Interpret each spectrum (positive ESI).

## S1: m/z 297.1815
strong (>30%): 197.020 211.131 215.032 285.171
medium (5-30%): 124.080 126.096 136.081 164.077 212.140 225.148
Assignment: Best ion formula, uncertain: C15H25N2O4+. A better scan would help confirm this. Much of the strong signal is not assigned to this ion. Eluted at 245 s.

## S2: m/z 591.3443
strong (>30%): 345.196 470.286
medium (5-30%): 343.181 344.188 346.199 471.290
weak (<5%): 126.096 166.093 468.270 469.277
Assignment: Best ion formula, uncertain: C28H48N4NaO8+. This ion alone may not settle the call. Estimated probability 0.62. Eluted at 247 s.
Peak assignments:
  344.188 C20H26NO4+

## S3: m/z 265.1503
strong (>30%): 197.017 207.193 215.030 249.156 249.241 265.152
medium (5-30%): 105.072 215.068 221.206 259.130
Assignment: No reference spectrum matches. No formula scored well. Eluted at 257 s.

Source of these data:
Source: Homo sapiens
Acquired on: impact
Preparation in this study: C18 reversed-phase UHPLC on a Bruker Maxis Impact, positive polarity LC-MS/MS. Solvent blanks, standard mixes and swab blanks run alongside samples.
Material: Stool
Method: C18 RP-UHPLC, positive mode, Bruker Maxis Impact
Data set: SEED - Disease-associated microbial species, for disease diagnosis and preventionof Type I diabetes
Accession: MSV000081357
